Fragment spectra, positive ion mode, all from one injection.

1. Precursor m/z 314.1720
strong (>30%): 116.0716 [C5H10NO2+] 199.1100 [C9H15N2O3+] 171.1143 [C8H15N2O2+] 86.0972 [C5H12N+] 267.1472 102.0908 312.1956
medium (5-30%): 221.1409 [C10H21O5+ loss of C4H3N3] 227.1774 [C12H23N2O2+ loss of C2HNO3] 154.0633 [C8H10O3+•] 120.0815 [C8H10N+] 314.1709 [precursor] 222.1407 301.1851 306.1737 136.0754 306.6685 113.0696
Interpretation: Ion formula probably C14H24N3O5+. Observed at 2.3 min.
Candidates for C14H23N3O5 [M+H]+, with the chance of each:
Pro-Thr-Pro, CC(O)C(NC(=O)C1CCCN1)C(=O)N1CCCC1C(=O)O 0.22
something else 0.78

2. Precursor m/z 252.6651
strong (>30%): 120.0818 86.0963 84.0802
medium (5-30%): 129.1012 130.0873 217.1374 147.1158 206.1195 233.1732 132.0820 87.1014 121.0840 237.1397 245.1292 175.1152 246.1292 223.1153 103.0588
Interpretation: Unknown. Observed at 2.4 min.

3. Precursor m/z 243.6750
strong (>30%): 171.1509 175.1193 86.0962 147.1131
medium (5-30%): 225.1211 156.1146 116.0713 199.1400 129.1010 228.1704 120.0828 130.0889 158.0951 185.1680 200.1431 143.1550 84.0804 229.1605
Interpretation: No confident match or formula. Observed at 2.0 min.

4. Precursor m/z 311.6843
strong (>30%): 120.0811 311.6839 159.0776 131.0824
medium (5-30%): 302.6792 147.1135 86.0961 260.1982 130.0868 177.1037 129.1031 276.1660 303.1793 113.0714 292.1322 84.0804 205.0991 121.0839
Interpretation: Small ions: 86.0961 C5H12N+, 84.0804 C5H10N+. Commonly read as 86.0961 (leucine or isoleucine immonium), though other structures fit. Observed at 2.4 min.

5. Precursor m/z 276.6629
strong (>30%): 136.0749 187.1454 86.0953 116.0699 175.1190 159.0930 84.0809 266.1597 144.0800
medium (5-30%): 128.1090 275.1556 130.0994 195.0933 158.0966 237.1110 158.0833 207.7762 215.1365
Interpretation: No annotation. Observed at 1.9 min.

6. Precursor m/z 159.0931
strong (>30%): 159.0934 [precursor]
medium (5-30%): 132.0810 [C9H10N+ loss of HCN] 142.0658 [C10H8N+ loss of NH3]
weak (<5%): 114.0930 106.9931 130.0662 [C9H8N+ loss of CH3N] 95.0154 100.0664 153.9569 115.0541 [C9H7+ loss of CH4N2] 133.0756 151.0499 125.0079 113.9634 105.0619 117.0549
Interpretation: Ion formula probably C10H11N2+. A better scan would help confirm this. Observed at 1.9 min.
Candidates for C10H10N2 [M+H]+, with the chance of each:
1,2,3,4-tetrahydropyrrolo[2,3-b]indole, c1ccc2c3c([nH]c2c1)NCC3 0.25
2-(1H-indol-3-yl)ethanimine, N=CCc1c[nH]c2ccccc12 0.04
something else 0.71

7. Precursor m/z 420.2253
strong (>30%): 420.2269 [precursor]
medium (5-30%): 116.0703 218.1199 [C13H16NO2+] 86.0961 [C5H12N+] 142.0986 [C6H12N3O+] 136.0778 418.2043 217.1331 260.1382
weak (<5%): 203.1024 323.1694 201.1266 [C12H15N3+•] 173.1299 [C8H17N2O2+] 187.1115 [C11H13N3+•] 104.0536 130.0497 120.0804 [C8H10N+] 418.2374
Interpretation: Likely formula C20H29N5O5 ([M+H]+, ion C20H30N5O5+). A better scan would help confirm this. Observed at 2.3 min.
Candidates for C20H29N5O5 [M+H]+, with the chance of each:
NC(N)=NCCCCC(=O)NC(Cc1ccc(O)cc1)C(=O)N1CCCC1C(=O)O (in silico) 0.16
something else 0.84

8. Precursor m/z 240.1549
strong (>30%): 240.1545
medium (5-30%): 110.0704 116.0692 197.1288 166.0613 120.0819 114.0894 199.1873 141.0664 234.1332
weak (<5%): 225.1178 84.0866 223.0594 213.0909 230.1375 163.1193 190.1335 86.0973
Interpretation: Small ions: 120.0819 C8H10N+, 86.0973 C5H12N+. Commonly read as 120.0819 (phenylalanine immonium), 86.0973 (leucine or isoleucine immonium), though other structures fit. Observed at 2.1 min.

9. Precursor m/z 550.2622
strong (>30%): 550.2631 [precursor] 235.0833
medium (5-30%): 322.1158 [C13H16N5O5+] 304.1069 417.1901 [C19H25N6O5+] 435.1975 120.0810 [C8H10N+] 116.0700 407.2042 [C18H27N6O5+] 294.1218 190.0620 [C9H8N3O2+] 389.1973
weak (<5%): 547.2981 193.0746 [C10H11NO3+•] 548.2540 547.2431 548.2853 285.1610 [C17H21N2O2+]
Interpretation: Likely formula C24H35N7O8 ([M+H]+, ion C24H36N7O8+). Observed at 2.2 min.

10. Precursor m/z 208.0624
strong (>30%): 162.0561 [C9H8NO2+ loss of CH2O2] 208.0619 [precursor]
medium (5-30%): 163.0574 190.0493 120.0837 175.1461 175.1234 84.0432 186.8329 191.0587 148.1092 163.0948 86.0008 134.0986 86.0953 131.0026 144.0433 191.1192
Interpretation: Likely formula C10H9NO4 ([M+H]+, ion C10H10NO4+). A better scan would help confirm this. Observed at 2.2 min.
Candidates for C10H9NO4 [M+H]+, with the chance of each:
2-(6-hydroxy-2-oxo-1,3-dihydroindol-3-yl)acetic acid, O=C(O)CC1C(=O)Nc2cc(O)ccc21 0.06
2-(7-hydroxy-2-oxo-1,3-dihydroindol-3-yl)acetic acid, O=C(O)CC1C(=O)Nc2c(O)cccc21 0.06
2-(5-hydroxy-2-oxo-1,3-dihydroindol-3-yl)acetic acid, O=C(O)CC1C(=O)Nc2ccc(O)cc21 (in silico) 0.04
something else 0.84

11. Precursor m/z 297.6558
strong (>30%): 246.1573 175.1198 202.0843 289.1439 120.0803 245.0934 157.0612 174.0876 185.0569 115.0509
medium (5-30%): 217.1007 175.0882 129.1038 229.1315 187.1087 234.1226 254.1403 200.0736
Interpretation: Not annotated. Observed at 1.7 min.

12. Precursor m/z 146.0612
strong (>30%): 146.0608 [precursor] 118.0655 [C8H8N+ loss of CO]
weak (<5%): 119.0706 122.0207 116.0184 84.0831 91.9097 130.0878 118.0276 117.8502 130.1063 106.9449 91.0522 131.9777
Interpretation: Ion formula C9H8NO+; adduct and structure open. A better scan would help confirm this. Observed at 1.8 min.

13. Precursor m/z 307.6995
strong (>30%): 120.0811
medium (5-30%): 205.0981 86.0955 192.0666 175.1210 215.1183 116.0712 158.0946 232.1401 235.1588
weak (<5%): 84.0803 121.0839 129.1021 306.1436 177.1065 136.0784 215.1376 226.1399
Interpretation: No confident match or formula. Observed at 2.3 min.

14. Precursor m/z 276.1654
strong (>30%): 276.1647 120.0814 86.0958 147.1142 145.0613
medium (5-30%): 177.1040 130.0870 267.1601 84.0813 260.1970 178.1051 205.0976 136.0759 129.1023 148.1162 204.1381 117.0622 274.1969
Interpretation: Small ions: 145.0613 C5H9N2O3+. Observed at 2.4 min.

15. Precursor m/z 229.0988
strong (>30%): 229.0989 [precursor] 183.0930 [C12H11N2+ loss of CH2O2]
medium (5-30%): 184.0951
weak (<5%): 115.0553 [C9H7+] 168.0696 167.0687 170.0604 [C11H8NO+ loss of C2H5NO] 146.0611 [C9H8NO+ loss of C4H5NO] 188.0729 182.0813 116.0719 86.0963 157.1312 136.0750 189.1292 181.0833 112.0697 155.1252
Interpretation: Tentatively CC1=NC(C(=O)O)Cc2c1[nH]c1ccccc21 (C13H12N2O2, [M+H]+). Observed at 2.4 min.
Candidates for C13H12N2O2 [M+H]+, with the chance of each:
CC1=NC(C(=O)O)Cc2c1[nH]c1ccccc21 0.69
something else 0.31

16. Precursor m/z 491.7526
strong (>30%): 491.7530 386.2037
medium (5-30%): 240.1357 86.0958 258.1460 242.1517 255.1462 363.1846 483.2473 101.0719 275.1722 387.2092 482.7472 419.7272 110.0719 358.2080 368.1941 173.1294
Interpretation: Small ions: 101.0719 C4H9N2O+. Observed at 2.2 min.

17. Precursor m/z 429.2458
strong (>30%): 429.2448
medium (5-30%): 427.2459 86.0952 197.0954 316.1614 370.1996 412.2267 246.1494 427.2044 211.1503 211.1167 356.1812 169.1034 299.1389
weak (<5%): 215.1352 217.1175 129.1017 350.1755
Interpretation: Unassigned. Observed at 2.0 min.

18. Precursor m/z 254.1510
strong (>30%): 254.1518 [precursor] 195.1143 [C10H15N2O2+ loss of C2H5NO]
medium (5-30%): 196.1187 156.0759 110.0724 [C5H8N3+] 130.0897 129.1002 136.0719 [C3H10N3O3+] 120.0818 [C8H10N+] 125.0695 112.0503 [C4H6N3O+] 157.0801 242.1987 147.1154 175.1175 234.1087 84.0813 [C5H10N+] 121.0847
Interpretation: Likely formula C12H19N3O3 ([M+H]+, ion C12H20N3O3+). A better scan would help confirm this. Observed at 1.9 min.

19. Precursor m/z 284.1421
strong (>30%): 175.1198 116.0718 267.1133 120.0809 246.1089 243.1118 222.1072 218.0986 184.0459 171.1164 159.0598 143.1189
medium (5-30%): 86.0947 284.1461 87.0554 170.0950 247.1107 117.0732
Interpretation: Ion formula probably C16H18N3O2+. A better scan would help confirm this. Observed at 2.2 min.

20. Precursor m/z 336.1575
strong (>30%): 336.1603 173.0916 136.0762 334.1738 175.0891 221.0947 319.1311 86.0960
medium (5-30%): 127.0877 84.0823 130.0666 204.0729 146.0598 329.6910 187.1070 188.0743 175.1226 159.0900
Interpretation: Neutral losses: NH3 to 319.1311. Small ions: 130.0666 C9H8N+, 127.0877 C6H11N2O+, 86.0960 C5H12N+. Commonly read as 130.0666 (indole methylene), 86.0960 (leucine or isoleucine immonium), though other structures fit. Observed at 1.8 min.

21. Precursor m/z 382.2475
strong (>30%): 382.2469 [precursor] 223.1582 [C13H21NO2+•] 251.1527 110.0711 [C5H8N3+]
medium (5-30%): 86.0965 [C5H12N+] 365.1971 267.1449 173.1318 178.1350 [C10H16N3+] 229.1537 380.1878 183.1530 111.0701 380.2446 324.6849 116.0718 [C5H10NO2+] 380.7087 313.1964
Interpretation: Tentatively CCC(C)C(NC(=O)C(N)Cc1cnc[nH]1)C(=O)NC(CC(C)C)C(=O)O or a related isomer (C18H31N5O4, [M+H]+). Class: Polypeptides. A better scan would help confirm this. Observed at 2.3 min.
Candidates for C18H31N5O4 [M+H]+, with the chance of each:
CC(C)CC(NC(=O)C(CC(C)C)NC(=O)C(N)Cc1cnc[nH]1)C(=O)O 0.06
CCC(C)C(NC(=O)C(NC(=O)C(N)Cc1cnc[nH]1)C(C)CC)C(=O)O 0.05
CCC(C)C(NC(=O)C(N)Cc1cnc[nH]1)C(=O)NC(CC(C)C)C(=O)O 0.03
something else 0.86

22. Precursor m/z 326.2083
strong (>30%): 326.2079 [precursor] 116.0710 [C5H10NO2+] 183.1492 [C10H19N2O+] 86.0964 [C5H12N+]
medium (5-30%): 211.1448 [C11H19N2O2+] 120.0807 [C8H10N+] 229.1586 [C14H19N3+•] 84.0810 [C5H10N+] 213.1251 [C10H17N2O3+] 129.1008 136.0754 324.2031 225.1237 [C11H17N2O3+] 318.1824 183.1229 257.1717 166.1232 [C10H16NO+] 195.0546 [C9H9NO4+•]
Interpretation: Ion formula probably C16H28N3O4+. Observed at 2.2 min.
Candidates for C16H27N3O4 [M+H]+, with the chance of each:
Pro-Ile-Pro, CCC(C)C(NC(=O)C1CCCN1)C(=O)N1CCCC1C(=O)O 0.07
Ile-Pro-Pro, CCC(C)C(N)C(=O)N1CCCC1C(=O)N1CCCC1C(=O)O 0.07
Pro-Leu-Pro, CC(C)CC(NC(=O)C1CCCN1)C(=O)N1CCCC1C(=O)O 0.06
Leu-Pro-Pro, CC(C)CC(N)C(=O)N1CCCC1C(=O)N1CCCC1C(=O)O 0.05
something else 0.75

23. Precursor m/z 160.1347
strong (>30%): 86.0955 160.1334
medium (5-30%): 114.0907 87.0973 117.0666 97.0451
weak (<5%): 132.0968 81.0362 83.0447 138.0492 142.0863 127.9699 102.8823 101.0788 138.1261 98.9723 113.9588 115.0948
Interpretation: Ion formula probably C8H18NO2+. A better scan would help confirm this. Observed at 2.3 min.

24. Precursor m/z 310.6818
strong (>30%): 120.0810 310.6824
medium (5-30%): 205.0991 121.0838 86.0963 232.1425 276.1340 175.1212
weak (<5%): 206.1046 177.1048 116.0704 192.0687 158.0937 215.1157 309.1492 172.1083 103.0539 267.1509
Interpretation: Small ions: 86.0963 C5H12N+. Observed at 2.3 min.

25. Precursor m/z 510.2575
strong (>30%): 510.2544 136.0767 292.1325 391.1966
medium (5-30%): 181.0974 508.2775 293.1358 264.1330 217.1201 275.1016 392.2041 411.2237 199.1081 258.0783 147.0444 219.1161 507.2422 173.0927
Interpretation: Small ions: 173.0927 C7H13N2O3+, 136.0767 C8H10NO+. Commonly read as 136.0767 (tyrosine immonium), though other structures fit. Observed at 2.0 min.

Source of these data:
Source: Mus musculus
MS platform: maXis
Preparation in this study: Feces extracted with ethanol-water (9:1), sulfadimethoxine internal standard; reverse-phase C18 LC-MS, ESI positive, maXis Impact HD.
Strain: C57Bl/6
Genotype: Rag1 knockout
Method: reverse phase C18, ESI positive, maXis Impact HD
Time: 11 months
Material: feces
Extract: ethanol-water (9:1)
Health: NASH, obese, no b or t cells
Treatment: high-fat diet
Antibiotics: none
Data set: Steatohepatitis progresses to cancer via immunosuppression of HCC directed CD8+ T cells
